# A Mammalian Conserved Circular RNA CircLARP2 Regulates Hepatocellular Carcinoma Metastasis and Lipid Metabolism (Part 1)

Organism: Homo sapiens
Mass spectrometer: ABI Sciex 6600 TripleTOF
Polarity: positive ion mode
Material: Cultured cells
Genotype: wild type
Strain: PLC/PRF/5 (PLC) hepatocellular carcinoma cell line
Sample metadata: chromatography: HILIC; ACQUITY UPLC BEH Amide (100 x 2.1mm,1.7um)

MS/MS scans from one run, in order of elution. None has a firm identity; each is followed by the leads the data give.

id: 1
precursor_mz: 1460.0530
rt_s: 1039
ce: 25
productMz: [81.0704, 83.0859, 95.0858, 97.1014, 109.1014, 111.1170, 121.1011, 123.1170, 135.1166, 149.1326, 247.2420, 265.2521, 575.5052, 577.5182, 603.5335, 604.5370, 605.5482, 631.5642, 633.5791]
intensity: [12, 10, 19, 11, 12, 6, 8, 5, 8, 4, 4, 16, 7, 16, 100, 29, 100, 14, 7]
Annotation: Fragments with one fitting formula: 135.1166 C10H15+, 121.1011 C9H13+, 111.1170 C8H15+, 109.1014 C8H13+, 97.1014 C7H13+, 95.0858 C7H11+, 83.0859 C6H11+, 81.0704 C6H9+.

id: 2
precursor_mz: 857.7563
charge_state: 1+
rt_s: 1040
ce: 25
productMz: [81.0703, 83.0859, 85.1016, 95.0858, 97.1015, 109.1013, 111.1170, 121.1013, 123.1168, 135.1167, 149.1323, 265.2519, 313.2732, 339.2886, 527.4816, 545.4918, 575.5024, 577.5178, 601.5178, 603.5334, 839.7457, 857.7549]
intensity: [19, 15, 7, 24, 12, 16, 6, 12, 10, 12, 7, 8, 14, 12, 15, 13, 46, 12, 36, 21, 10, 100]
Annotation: Fragments with one fitting formula: 135.1167 C10H15+, 123.1168 C9H15+, 121.1013 C9H13+, 109.1013 C8H13+, 97.1015 C7H13+, 95.0858 C7H11+, 83.0859 C6H11+, 81.0703 C6H9+.

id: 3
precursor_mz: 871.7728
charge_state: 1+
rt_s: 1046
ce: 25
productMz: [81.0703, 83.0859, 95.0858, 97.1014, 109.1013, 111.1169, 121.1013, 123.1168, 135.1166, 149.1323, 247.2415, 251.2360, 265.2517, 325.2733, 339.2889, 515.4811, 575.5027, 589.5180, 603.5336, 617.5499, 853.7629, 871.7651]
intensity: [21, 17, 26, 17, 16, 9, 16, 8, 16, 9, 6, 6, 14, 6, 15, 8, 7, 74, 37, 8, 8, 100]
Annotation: Mass differences fit H2O to 853.7629. Fragments with one fitting formula: 149.1323 C11H17+, 135.1166 C10H15+, 121.1013 C9H13+, 109.1013 C8H13+, 97.1014 C7H13+, 95.0858 C7H11+, 83.0859 C6H11+, 81.0703 C6H9+.

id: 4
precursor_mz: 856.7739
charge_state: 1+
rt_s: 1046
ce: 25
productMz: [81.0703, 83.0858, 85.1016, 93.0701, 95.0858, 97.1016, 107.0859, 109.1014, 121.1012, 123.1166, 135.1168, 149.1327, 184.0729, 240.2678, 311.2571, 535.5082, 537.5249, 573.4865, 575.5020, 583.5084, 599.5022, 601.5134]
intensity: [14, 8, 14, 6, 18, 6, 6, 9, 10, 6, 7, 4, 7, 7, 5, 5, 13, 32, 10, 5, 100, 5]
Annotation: Fragment formulas: 599.5022 C39H67O4+, 573.4865 C37H65O4+, 95.0858 C7H11+, 85.1016 C6H13+. Likely formula C55H98O5 ([M+NH4]+, ion C55H102NO5+).

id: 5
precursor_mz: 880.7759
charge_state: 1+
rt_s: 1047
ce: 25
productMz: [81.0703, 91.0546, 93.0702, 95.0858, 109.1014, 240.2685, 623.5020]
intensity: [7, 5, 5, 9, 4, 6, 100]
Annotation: Fragments with one fitting formula: 95.0858 C7H11+, 81.0703 C6H9+.

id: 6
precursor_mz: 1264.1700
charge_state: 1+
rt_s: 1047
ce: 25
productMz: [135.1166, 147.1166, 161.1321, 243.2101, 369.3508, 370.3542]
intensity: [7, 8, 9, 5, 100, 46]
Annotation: Fragments with one fitting formula: 161.1321 C12H17+, 147.1166 C11H15+, 135.1166 C10H15+.

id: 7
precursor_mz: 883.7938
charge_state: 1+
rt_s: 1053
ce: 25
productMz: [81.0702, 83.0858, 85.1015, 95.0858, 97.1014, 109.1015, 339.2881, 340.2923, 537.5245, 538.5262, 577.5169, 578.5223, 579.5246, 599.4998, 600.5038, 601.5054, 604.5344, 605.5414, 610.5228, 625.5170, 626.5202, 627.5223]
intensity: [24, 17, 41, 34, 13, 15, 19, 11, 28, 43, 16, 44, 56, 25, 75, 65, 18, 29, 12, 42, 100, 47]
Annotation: Fragments with one fitting formula: 109.1015 C8H13+, 97.1014 C7H13+, 95.0858 C7H11+, 85.1015 C6H13+, 83.0858 C6H11+, 81.0702 C6H9+.

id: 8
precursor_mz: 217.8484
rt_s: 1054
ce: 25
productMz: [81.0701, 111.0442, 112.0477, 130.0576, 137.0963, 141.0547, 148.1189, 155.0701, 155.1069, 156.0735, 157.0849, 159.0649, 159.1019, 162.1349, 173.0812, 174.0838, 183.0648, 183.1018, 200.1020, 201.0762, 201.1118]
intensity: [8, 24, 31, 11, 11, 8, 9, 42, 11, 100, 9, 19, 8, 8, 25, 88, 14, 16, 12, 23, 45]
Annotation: Not annotated.
